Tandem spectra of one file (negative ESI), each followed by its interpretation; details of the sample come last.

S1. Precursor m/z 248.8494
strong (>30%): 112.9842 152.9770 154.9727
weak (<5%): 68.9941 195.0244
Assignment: Reads as inorganic or metal-containing ion. The spectrum may be mixed. Elutes at 1638 s. Collision energy 21.5.

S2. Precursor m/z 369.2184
strong (>30%): 233.1658 [C14H21N2O-] 295.1813 [C19H23N2O-]
weak (<5%): 70.0497 238.8352
Assignment: Ion formula probably C22H29N2O3-. This scan alone may not settle the call. Elutes at 1637 s. Collision energy 21.5.

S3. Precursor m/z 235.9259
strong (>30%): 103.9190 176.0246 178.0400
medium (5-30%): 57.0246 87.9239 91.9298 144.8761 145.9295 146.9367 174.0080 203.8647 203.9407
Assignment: Reads as inorganic or metal-containing ion. Elutes at 1639 s. Collision energy 21.5.

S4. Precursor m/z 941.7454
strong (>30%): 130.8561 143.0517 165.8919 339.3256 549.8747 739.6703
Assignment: Ion formula probably C58H101O9-. Some main peaks are unassigned, so the spectrum may be mixed. Elutes at 1639 s. Collision energy 21.5.

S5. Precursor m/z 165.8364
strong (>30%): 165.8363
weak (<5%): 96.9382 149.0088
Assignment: Reads as inorganic or metal-containing ion. This scan alone may not settle the call. Elutes at 1637 s. Collision energy 21.5.

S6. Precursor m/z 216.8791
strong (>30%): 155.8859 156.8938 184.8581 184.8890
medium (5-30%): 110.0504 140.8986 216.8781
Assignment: Reads as inorganic or metal-containing ion. Elutes at 1639 s. Collision energy 21.5.

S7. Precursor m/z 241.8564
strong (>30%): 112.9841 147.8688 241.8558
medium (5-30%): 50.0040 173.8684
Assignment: Reads as inorganic or metal-containing ion. This scan alone may not settle the call. Elutes at 1638 s. Collision energy 21.5.

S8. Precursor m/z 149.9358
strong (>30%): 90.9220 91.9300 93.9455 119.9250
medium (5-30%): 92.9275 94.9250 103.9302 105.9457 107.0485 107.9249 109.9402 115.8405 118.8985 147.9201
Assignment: Reads as inorganic or metal-containing ion. Elutes at 1639 s. Collision energy 21.5.

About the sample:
Species: Solanum lycopersicum
MS platform: Thermo Q Exactive Plus Orbitrap
Preparation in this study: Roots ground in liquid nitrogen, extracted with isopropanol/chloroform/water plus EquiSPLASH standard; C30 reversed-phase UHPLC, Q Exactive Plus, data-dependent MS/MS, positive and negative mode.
This injection: method: C30 reversed phase, negative mode; extract: isopropanol/chloroform/methanol lipid extraction; material: roots; treatment: control (no waterlogging); strain: Moneymaker
Data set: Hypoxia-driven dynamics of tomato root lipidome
